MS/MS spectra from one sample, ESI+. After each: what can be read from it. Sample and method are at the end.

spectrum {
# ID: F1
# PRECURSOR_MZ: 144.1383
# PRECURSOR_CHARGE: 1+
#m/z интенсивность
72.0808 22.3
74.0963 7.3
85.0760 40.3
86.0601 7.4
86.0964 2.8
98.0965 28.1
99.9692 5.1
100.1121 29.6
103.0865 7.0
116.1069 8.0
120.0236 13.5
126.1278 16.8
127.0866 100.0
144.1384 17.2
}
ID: Low-mass fragments fit 126.1278 C8H16N+, 100.1121 C6H14N+, 98.0965 C6H12N+, 86.0601 C4H8NO+, 85.0760 C4H9N2+, 74.0963 C4H12N+, 72.0808 C4H10N+. Elutes at 22.6 min.

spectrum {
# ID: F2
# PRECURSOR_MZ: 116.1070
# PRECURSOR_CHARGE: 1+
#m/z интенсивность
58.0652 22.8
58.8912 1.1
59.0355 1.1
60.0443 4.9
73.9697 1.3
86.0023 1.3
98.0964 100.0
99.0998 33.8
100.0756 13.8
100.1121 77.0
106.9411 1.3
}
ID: Low-mass fragments fit 100.1121 C6H14N+, 98.0964 C6H12N+, 58.0652 C3H8N+. Elutes at 22.0 min.

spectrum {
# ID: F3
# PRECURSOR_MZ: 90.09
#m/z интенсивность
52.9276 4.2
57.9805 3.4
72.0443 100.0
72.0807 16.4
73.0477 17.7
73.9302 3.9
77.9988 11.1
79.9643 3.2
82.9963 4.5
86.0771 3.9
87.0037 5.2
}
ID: Low-mass fragments fit 72.0807 C4H10N+. Elutes at 22.1 min.

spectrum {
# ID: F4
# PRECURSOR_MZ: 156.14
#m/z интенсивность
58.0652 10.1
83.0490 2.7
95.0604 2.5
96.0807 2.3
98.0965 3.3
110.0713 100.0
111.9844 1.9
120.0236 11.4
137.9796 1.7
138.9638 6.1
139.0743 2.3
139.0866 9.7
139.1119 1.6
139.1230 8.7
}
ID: Low-mass fragments fit 58.0652 C3H8N+. Elutes at 22.6 min.

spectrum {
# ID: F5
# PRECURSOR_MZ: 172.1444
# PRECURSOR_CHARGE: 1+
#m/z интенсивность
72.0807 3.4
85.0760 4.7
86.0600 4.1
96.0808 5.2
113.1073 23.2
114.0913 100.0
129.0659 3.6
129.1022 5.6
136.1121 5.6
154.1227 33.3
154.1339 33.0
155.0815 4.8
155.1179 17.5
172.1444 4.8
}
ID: Low-mass fragments fit 113.1073 C6H13N2+, 96.0808 C6H10N+. Elutes at 22.0 min.

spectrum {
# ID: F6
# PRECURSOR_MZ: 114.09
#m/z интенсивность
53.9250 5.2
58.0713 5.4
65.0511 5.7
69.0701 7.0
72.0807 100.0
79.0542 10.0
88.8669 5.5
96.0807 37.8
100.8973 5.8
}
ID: Low-mass fragments fit 96.0807 C6H10N+, 72.0807 C4H10N+, 69.0701 C5H9+. Elutes at 22.2 min.

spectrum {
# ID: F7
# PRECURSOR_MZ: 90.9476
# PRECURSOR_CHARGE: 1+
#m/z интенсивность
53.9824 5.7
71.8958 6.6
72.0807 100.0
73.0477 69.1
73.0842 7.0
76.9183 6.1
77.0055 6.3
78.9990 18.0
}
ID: Reads as siloxane background ion. Estimated probability 0.95. Elutes at 22.0 min.

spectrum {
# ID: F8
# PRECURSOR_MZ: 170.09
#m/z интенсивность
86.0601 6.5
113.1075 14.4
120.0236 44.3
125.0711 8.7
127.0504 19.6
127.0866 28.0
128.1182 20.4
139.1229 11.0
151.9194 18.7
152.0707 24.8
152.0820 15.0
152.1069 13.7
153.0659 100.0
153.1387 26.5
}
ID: Low-mass fragments fit 86.0601 C4H8NO+. Elutes at 22.2 min.

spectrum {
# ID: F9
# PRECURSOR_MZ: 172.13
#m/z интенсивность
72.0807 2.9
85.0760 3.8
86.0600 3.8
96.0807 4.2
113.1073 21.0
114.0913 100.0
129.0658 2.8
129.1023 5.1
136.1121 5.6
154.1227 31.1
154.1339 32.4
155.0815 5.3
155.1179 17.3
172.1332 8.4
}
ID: Low-mass fragments fit 113.1073 C6H13N2+. Elutes at 22.0 min.

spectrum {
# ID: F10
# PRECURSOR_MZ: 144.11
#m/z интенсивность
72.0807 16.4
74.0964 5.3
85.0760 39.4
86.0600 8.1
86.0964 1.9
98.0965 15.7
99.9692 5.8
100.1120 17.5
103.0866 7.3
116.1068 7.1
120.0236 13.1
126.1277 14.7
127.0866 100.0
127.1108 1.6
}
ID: Low-mass fragments fit 74.0964 C4H12N+. Elutes at 22.6 min.

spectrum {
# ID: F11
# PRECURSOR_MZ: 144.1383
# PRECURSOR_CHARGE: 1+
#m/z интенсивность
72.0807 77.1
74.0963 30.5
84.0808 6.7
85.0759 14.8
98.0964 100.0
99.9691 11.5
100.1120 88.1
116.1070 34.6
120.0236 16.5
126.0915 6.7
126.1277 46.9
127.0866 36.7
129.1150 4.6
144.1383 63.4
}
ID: Low-mass fragments fit 126.1277 C8H16N+, 100.1120 C6H14N+, 98.0964 C6H12N+, 85.0759 C4H9N2+, 84.0808 C5H10N+, 74.0963 C4H12N+, 72.0807 C4H10N+. Elutes at 22.0 min.

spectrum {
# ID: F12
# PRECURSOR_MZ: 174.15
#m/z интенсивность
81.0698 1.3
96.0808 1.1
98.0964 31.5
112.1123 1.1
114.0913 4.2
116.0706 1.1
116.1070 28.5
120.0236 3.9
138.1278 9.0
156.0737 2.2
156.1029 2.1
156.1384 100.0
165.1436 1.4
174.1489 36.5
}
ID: Low-mass fragments fit 98.0964 C6H12N+. Elutes at 21.9 min.

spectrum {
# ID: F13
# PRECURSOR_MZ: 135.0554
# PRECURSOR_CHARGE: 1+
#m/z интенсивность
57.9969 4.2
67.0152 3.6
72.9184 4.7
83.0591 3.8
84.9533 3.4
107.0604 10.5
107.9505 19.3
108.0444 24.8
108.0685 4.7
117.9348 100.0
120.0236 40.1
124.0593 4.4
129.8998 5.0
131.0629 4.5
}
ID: Low-mass fragments fit 107.0604 C6H7N2+. Elutes at 22.6 min.

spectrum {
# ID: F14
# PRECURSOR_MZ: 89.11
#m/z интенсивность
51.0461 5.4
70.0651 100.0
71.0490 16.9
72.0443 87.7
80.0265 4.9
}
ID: Unassigned. Elutes at 22.2 min.

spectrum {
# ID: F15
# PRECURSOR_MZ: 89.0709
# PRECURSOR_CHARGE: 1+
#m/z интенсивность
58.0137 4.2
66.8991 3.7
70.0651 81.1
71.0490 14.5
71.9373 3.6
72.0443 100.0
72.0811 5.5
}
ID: Low-mass fragments fit 72.0443 C3H6NO+. Elutes at 22.5 min.

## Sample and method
Source given for the study: environmental samples
MS platform: LTQ Orbitrap Velos Pro
Study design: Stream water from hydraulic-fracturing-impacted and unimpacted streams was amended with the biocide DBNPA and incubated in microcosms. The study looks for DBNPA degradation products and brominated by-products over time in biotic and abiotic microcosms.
Microcosm type: abiotic
Health: hydraulic fracturing impacted
Treatment: DBNPA biocide
Time: day 14
Setting: Alex Branch stream
Material: stream water
Project: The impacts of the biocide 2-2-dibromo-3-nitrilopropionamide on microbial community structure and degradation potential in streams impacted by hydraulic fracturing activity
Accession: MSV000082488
